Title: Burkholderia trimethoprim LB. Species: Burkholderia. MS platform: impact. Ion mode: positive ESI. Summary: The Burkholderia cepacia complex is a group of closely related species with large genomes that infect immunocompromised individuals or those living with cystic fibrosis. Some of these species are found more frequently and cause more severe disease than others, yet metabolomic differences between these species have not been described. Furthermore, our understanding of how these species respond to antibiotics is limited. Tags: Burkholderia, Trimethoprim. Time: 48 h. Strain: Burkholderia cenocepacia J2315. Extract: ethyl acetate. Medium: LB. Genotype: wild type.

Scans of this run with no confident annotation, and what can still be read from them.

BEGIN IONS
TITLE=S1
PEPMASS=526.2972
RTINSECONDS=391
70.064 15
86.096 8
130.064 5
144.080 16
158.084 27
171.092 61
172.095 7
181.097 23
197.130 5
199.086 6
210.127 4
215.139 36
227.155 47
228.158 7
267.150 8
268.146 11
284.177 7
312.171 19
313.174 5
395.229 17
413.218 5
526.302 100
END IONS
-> Tentative composition C28H40N5O5+.
Possible structures for C28H39N5O5 [M+H]+ (probability): CC(C)CC1NC(C(=O)NCC(=O)N2CCCC2C(=O)NC(C(=O)O)C(C)C)Cc2c[nH]c3cccc1c23 (in silico), p=11%; not listed, p=89%
Fragment ions: 70.064 = C4H8N+; 86.096 = C5H12N+; 130.064 = C9H8N+; 144.080 = C10H10N+; 158.084 = C10H10N2+•; 171.092 = C11H11N2+; 181.097 = C9H13N2O2+; 199.086 = C12H11N2O+; 210.127 = C15H16N+; 215.139 = C10H19N2O3+; 268.146 = C18H20O2+•; 284.177 = C19H24O2+•; 312.171 = C18H22N3O2+; 395.229 = C19H31N4O5+ (loss of C9H9N); 413.218 = C22H29N4O4+ (loss of C6H11NO); 526.302 = C28H40N5O5+ precursor

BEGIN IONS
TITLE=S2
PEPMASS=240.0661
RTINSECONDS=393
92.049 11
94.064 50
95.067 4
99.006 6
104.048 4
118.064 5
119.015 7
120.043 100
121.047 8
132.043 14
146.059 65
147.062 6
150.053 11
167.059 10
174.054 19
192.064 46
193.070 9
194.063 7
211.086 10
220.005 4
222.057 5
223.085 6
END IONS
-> Tentative composition C11H14NO3S+. Another ion of the same compound would help confirm this.
Fragment ions: 92.049 = C6H6N+ (loss of C5H8O3S); 94.064 = C6H8N+ (loss of C5H6O3S); 99.006 = C4H3O3+ (loss of C7H11NS); 119.015 = C4H7O2S+ (loss of C7H7NO); 120.043 = C7H6NO+ (loss of C4H8O2S); 146.059 = C9H8NO+ (loss of C2H6O2S); 174.054 = C10H8NO2+ (loss of CH6OS); 192.064 = C10H10NO3+ (loss of CH4S); 194.063 = C10H12NOS+ (loss of CH2O2); 222.057 = C11H12NO2S+ (loss of H2O)

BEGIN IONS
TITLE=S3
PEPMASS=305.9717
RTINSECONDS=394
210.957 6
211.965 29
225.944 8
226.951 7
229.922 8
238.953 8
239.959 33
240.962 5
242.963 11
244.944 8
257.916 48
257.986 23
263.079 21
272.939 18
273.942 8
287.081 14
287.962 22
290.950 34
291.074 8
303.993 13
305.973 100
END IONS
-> Likely inorganic or metal-containing ion.

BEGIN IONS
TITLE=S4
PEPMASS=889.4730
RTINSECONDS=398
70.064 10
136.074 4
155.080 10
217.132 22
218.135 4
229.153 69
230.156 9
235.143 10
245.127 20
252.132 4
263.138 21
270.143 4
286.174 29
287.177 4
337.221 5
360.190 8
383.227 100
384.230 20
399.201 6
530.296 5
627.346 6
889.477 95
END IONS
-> [M+H]+ of C46H64N8O10; a weak lead is CCC(C)C(NC(=O)C1CCCN1C(=O)CNC(=O)C1CCCN1C(=O)C(Cc1ccccc1)NC(=O)C1CCCN1C(=O)C(Cc1ccc(O)cc1)NC(=O)C(N)C(C)C)C(=O)O or something close to it. Class: Carboxylic acids and derivatives.
Possible structures for C46H64N8O10 [M+H]+ (probability): CCC(C)C(NC(=O)C1CCCN1C(=O)CNC(=O)C1CCCN1C(=O)C(Cc1ccccc1)NC(=O)C1CCCN1C(=O)C(Cc1ccc(O)cc1)NC(=O)C(N)C(C)C)C(=O)O, p=38%; not listed, p=62%
Fragment ions: 70.064 = C4H8N+; 136.074 = C8H10NO+; 155.080 = C7H11N2O2+; 217.132 = C13H17N2O+; 235.143 = C13H19N2O2+; 245.127 = C12H15N5O+•; 263.138 = C14H19N2O3+; 889.477 = C46H65N8O10+ precursor

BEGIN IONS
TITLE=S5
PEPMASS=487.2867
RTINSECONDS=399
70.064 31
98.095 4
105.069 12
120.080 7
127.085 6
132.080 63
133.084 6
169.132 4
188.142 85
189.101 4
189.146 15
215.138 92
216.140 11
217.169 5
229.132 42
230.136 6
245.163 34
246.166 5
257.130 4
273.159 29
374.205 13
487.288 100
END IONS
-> Likely formula C26H38N4O5 ([M+H]+, ion C26H39N4O5+).
Fragment ions: 70.064 = C4H8N+; 105.069 = C8H9+; 120.080 = C8H10N+; 132.080 = C9H10N+; 169.132 = C9H17N2O+; 215.138 = C10H19N2O3+; 217.169 = C14H21N2+; 229.132 = C14H17N2O+; 245.163 = C15H21N2O+; 273.159 = C16H21N2O2+; 374.205 = C20H28N3O4+ (loss of C6H11NO); 487.288 = C26H39N4O5+ precursor

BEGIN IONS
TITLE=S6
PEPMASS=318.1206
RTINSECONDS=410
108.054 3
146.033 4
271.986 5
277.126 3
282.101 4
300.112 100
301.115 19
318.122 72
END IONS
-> Losses from the precursor: H2O to 300.112. Ranked ion formulas (unconfirmed): C19H16N3O2+, score 0.79. The first would be C19H15N3O2 as [M+H]+. Assuming C19H16N3O2+: fragments: 300.112 C19H14N3O+, 282.101 C19H12N3+. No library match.

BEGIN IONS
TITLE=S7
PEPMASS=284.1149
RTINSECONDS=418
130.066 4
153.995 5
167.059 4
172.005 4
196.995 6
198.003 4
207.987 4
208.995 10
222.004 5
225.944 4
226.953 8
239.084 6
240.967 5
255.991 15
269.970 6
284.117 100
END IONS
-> Tentative composition C19H14N3+. A better scan would help confirm this.

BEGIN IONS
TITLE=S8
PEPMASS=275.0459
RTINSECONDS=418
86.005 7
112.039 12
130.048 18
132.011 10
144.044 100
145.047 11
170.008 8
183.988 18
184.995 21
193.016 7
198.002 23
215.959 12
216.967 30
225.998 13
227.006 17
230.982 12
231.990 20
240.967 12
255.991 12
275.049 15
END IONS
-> Tentative composition C13H11N2O3S+. A better scan would help confirm this.

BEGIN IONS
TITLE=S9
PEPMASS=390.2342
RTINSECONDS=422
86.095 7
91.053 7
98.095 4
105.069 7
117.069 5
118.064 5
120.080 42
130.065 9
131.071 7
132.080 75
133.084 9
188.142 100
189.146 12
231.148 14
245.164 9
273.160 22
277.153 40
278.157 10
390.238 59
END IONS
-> Tentative composition C21H32N3O4+.
Fragment ions: 86.095 = C5H12N+; 91.053 = C7H7+; 98.095 = C6H12N+; 105.069 = C8H9+; 117.069 = C9H9+; 118.064 = C8H8N+; 120.080 = C8H10N+; 130.065 = C9H8N+; 131.071 = C6H11O3+; 132.080 = C9H10N+; 188.142 = C13H18N+; 231.148 = C14H19N2O+ (loss of C7H13NO3); 245.164 = C15H21N2O+ (loss of C6H11NO3); 273.160 = C16H21N2O2+ (loss of C5H11NO2); 277.153 = C15H21N2O3+ (loss of C6H11NO); 390.238 = C21H32N3O4+ precursor

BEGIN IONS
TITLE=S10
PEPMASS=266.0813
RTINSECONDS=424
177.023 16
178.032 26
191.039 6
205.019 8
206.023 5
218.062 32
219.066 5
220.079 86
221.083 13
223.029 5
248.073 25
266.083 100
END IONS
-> Likely formula C13H15NO3S ([M+H]+, ion C13H16NO3S+).
Possible structures for C13H15NO3S [M+H]+ (probability): 3-Methyl-2-(3-oxo-1,2-benzothiazol-2(3H)-yl)pentanoic acid, CCC(C)C(C(=O)O)n1sc2ccccc2c1=O, p=14%; not listed, p=86%
Fragment ions: 177.023 = C9H7NOS+•; 178.032 = C9H8NOS+ (loss of C4H8O2); 218.062 = C12H12NOS+ (loss of CH4O2); 220.079 = C12H14NOS+ (loss of CH2O2); 248.073 = C13H14NO2S+ (loss of H2O); 266.083 = C13H16NO3S+ precursor

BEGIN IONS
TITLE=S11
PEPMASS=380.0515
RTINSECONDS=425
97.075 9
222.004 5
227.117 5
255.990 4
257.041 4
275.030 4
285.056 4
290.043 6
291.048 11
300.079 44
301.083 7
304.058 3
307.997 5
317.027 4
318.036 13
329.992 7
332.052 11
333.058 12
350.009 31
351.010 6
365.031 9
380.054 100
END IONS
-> Likely iron adduct ion: FeC16H20O7+.

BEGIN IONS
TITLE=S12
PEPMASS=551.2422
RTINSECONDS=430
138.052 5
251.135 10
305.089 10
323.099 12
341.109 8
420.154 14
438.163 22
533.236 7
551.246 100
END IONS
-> Likely formula C27H36N4O7 ([M+Na]+, ion C27H36N4NaO7+).
Fragment ions: 138.052 = C5H9NNaO2+; 305.089 = C16H14N2NaO3+; 323.099 = C16H16N2NaO4+; 533.236 = C27H34N4NaO6+ (loss of H2O); 551.246 = C27H36N4NaO7+ precursor

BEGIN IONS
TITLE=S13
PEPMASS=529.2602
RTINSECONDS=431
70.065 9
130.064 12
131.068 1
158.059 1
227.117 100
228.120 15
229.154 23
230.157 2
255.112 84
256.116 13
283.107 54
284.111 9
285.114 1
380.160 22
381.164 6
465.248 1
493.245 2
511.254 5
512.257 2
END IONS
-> Likely formula C27H36N4O7 ([M+H]+, ion C27H37N4O7+). Another ion of the same compound would help confirm this.
Fragment ions: 70.065 = C4H8N+; 130.064 = C9H8N+; 227.117 = C14H15N2O+; 229.154 = C11H21N2O3+; 255.112 = C15H15N2O2+; 283.107 = C16H15N2O3+; 380.160 = C21H22N3O4+ (loss of C6H15NO3); 511.254 = C27H35N4O6+ (loss of H2O)

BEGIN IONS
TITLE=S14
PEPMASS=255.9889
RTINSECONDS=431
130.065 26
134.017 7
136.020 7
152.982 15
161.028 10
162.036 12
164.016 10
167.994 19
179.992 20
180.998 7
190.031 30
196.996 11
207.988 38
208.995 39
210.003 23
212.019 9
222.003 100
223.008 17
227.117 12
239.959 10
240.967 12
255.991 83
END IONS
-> Likely iron adduct ion: FeC9H9N2O2Na+.

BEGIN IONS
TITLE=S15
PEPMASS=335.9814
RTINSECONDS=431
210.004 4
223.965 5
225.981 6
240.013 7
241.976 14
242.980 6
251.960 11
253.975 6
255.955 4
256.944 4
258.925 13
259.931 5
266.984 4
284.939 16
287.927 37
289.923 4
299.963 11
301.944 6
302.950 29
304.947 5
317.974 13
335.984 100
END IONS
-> Likely inorganic or metal-containing ion.

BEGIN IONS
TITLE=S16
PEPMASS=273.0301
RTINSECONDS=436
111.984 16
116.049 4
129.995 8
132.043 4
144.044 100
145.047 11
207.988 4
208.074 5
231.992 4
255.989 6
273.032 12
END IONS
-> Likely Indolokine A5, O=C(O)c1csc(C(=O)c2c[nH]c3ccccc23)n1 (C13H8N2O3S, [M+H]+). Class: Indoles and derivatives.
Possible structures for C13H8N2O3S [M+H]+ (probability): Indolokine A5, O=C(O)c1csc(C(=O)c2c[nH]c3ccccc23)n1, p=73%; 1H-indole-3-carbonyl 1,3-thiazole-4-carboxylate, O=C(OC(=O)c1c[nH]c2ccccc12)c1cscn1, p=3%; not listed, p=24%
Fragment ions: 111.984 = C4H2NOS+ (loss of C9H7NO2); 116.049 = C8H6N+ (loss of C5H3NO3S); 129.995 = C4H4NO2S+ (loss of C9H5NO); 132.043 = C8H6NO+ (loss of C5H3NO2S); 144.044 = C9H6NO+ (loss of C4H3NO2S); 273.032 = C13H9N2O3S+ precursor

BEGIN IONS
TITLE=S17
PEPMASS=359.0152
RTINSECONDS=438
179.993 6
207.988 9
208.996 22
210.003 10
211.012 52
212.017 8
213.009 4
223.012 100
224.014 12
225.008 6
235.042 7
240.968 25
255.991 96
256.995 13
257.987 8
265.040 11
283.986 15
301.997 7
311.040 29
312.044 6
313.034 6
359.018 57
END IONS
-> Likely formula C13H14N2O4S3 ([M+H]+, ion C13H15N2O4S3+). Class: Carboxylic acids and derivatives.
Fragment ions: 179.993 = C8H6NS2+ (loss of C5H9NO4S); 207.988 = C9H6NOS2+ (loss of C4H9NO3S); 208.996 = C9H7NOS2+•; 210.003 = C9H8NOS2+ (loss of C4H7NO3S); 211.012 = C9H9NOS2+•; 223.012 = C10H9NOS2+•; 235.042 = C12H11O3S+ (loss of CH4N2OS2); 240.968 = C9H7NOS3+•; 255.991 = C10H10NOS3+ (loss of C3H5NO3); 257.987 = C9H8NO4S2+ (loss of C4H7NS); 265.040 = C12H11NO4S+•; 283.986 = C11H10NO2S3+ (loss of C2H5NO2); 301.997 = C11H12NO3S3+ (loss of C2H3NO); 359.018 = C13H15N2O4S3+ precursor

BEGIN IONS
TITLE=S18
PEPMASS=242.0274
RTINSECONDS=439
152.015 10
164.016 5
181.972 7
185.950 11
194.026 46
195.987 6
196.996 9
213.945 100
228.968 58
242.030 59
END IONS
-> Tentative composition C10H12NO2S2+. A better scan would help confirm this. Some main peaks are unassigned, so the spectrum may be mixed.

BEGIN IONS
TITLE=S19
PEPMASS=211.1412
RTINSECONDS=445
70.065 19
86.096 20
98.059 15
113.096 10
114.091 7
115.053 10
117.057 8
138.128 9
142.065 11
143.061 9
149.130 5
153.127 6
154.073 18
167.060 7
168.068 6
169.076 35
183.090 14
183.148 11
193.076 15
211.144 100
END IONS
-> The ion is C11H19N2O2+. Class: Carboxylic acids and derivatives.
Fragment ions: 70.065 = C4H8N+ (loss of C7H11NO2); 86.096 = C5H12N+ (loss of C6H7NO2); 98.059 = C5H8NO+ (loss of C6H11NO); 113.096 = C7H13O+ (loss of C4H6N2O); 114.091 = C6H12NO+ (loss of C5H7NO); 115.053 = C9H7+ (loss of C2H12N2O2); 117.057 = C8H7N+•; 138.128 = C9H16N+ (loss of C2H3NO2); 153.127 = C10H17O+ (loss of CH2N2O); 154.073 = C7H10N2O2+•; 211.144 = C11H19N2O2+ precursor

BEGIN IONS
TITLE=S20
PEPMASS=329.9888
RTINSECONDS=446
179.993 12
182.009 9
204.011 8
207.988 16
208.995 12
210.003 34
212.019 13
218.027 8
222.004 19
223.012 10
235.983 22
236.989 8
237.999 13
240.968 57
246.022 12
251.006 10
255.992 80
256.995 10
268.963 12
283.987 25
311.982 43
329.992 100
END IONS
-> Tentative composition C12H12NO4S3+.
Fragment ions: 179.993 = C8H6NS2+ (loss of C4H6O4S); 182.009 = C8H8NS2+ (loss of C4H4O4S); 204.011 = C10H6NO2S+ (loss of C2H6O2S2); 207.988 = C9H6NOS2+ (loss of C3H6O3S); 208.995 = C9H7NOS2+•; 210.003 = C9H8NOS2+ (loss of C3H4O3S); 212.019 = C9H10NOS2+ (loss of C3H2O3S); 218.027 = C11H8NO2S+ (loss of CH4O2S2); 222.004 = C10H8NOS2+ (loss of C2H4O3S); 223.012 = C10H9NOS2+•; 235.983 = C10H6NO2S2+ (loss of C2H6O2S); 237.999 = C10H8NO2S2+ (loss of C2H4O2S); 240.968 = C9H7NOS3+•; 246.022 = C12H8NO3S+ (loss of H4OS2); 251.006 = C11H9NO2S2+•; 255.992 = C10H10NOS3+ (loss of C2H2O3); 268.963 = C10H7NO2S3+•; 283.987 = C11H10NO2S3+ (loss of CH2O2); 311.982 = C12H10NO3S3+ (loss of H2O); 329.992 = C12H12NO4S3+ precursor

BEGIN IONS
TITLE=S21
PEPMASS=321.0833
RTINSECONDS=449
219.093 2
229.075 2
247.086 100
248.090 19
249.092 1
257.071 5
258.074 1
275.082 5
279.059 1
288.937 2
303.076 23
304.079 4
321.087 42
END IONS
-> Likely formula C18H12N2O4 ([M+H]+, ion C18H13N2O4+).
Fragment ions: 247.086 = C16H11N2O+ (loss of C2H2O3); 257.071 = C17H9N2O+ (loss of CH2O2 + H2O); 275.082 = C17H11N2O2+ (loss of CH2O2); 303.076 = C18H11N2O3+ (loss of H2O); 321.087 = C18H13N2O4+ precursor

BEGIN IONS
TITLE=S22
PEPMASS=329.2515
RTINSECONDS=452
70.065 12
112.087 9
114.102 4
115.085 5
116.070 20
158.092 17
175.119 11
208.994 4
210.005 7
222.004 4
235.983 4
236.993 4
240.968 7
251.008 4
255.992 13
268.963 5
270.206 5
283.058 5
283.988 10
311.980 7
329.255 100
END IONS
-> The ion is C16H33N4O3+. A better scan would help confirm this.
